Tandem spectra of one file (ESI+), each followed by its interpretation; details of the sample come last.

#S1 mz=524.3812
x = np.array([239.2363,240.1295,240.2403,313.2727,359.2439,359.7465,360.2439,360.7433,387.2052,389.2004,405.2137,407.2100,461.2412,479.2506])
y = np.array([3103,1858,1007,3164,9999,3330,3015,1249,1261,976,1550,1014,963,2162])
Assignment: Unassigned. RT 756 s.

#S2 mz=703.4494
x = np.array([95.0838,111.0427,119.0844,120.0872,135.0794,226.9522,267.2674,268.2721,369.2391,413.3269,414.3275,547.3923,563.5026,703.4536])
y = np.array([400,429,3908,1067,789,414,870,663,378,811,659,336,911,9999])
ann = ["","C6H7O2+","C9H11+","","C9H11O+","","C18H35O+","","","C24H45O5+","","","","C42H64NaO7+ (precursor)"]
Assignment: C42H64NaO7+; most likely C42H64O7 as [M+Na]+. No structure assigned. This ion alone may not settle the call. RT 758 s.

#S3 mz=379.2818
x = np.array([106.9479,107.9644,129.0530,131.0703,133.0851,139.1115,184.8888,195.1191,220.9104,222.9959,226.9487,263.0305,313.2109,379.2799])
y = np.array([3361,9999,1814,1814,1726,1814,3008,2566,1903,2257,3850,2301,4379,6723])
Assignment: Unknown. RT 777 s.

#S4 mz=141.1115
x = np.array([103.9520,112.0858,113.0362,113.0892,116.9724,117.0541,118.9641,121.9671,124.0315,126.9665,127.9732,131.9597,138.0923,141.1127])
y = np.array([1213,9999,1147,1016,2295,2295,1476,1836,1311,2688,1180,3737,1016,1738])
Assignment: C6H13N4+; most likely C6H12N4 as [M+H]+. No structure assigned. Some main peaks are unassigned, so the spectrum may be mixed. RT 778 s.

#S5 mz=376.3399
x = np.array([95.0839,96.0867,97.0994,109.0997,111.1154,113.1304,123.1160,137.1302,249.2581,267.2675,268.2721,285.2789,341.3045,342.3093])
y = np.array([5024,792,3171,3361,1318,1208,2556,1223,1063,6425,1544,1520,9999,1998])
ann = ["C7H11+","","C7H13+","C8H13+","C8H15+","C8H17+","C9H15+","C10H17+","C18H33+","C18H35O+","","C18H37O2+ (C3H9NO2 lost)","C21H41O3+ (H2O + NH3 lost)",""]
Assignment: C21H46NO4+; most likely C21H42O4 as [M+NH4]+. No structure assigned. Likely class: Glycerolipids. RT 821 s.

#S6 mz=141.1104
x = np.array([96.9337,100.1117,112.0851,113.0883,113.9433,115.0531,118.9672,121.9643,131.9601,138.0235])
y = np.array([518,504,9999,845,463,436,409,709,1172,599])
ann = ["","","C5H10N3+ (CH3N lost)","","","","","","",""]
Assignment: C6H13N4+; most likely C6H12N4 as [M+H]+. No structure assigned. RT 851 s.
Candidates for C6H12N4 [M+H]+, with the chance of each: Methenamine, C1N2CN3CN1CN(C2)C3 42%; 1,3,5-triazatricyclo[3.3.1.03,7]nonan-7-amine, NC12CN3CN(CN1C3)C2 5%; 1,3,5,7-tetrazatricyclo[5.1.1.13,5]decane, C1N2CN1CN1CN(C1)C2 3%; none of these 50%

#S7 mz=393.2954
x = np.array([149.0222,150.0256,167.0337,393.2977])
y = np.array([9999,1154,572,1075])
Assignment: C22H42NaO4+; most likely C22H42O4 as [M+Na]+. No structure assigned. RT 854 s.

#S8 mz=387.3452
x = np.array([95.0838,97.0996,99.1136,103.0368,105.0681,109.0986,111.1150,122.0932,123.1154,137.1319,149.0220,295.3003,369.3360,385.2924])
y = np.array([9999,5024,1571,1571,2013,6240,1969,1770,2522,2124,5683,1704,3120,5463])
ann = ["C7H11+","C7H13+","","C4H7O3+","C8H9+","C8H13+","C8H15+","","C9H15+","C10H17+","","","C23H45O3+ (H2O lost)",""]
Assignment: Tentatively the lipid MG 20:0 (C23H46O4, [M+H]+). RT 872 s.

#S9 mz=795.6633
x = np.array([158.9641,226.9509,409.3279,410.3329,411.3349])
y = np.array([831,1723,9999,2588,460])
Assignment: Tentatively the lipid MG 20:0 (C23H46O4, [2M+Na]+). This ion alone may not settle the call. RT 874 s.

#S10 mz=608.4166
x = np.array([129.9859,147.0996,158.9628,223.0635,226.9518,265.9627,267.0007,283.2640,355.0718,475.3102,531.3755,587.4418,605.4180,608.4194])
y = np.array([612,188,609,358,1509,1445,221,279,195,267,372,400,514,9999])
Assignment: Ion formula probably C36H60NNaO3P+. This ion alone may not settle the call. RT 897 s.

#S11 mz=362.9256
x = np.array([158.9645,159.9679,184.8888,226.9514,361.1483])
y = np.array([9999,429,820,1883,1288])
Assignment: Likely inorganic or metal-containing ion. A better scan would help confirm this. RT 902 s.

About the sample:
Listed for the study as a whole: Xenorhabdus, Photorhabdus
Mass spectrometer: impact
Preparation in this study: Bacterial culture extracts analysed by UPLC-HRMS on a Bruker impact QTOF instrument.
Dataset: Xenorhabdus Photorhabdus GoetheUni
Tags: Xenorhabdus, Photorhabus
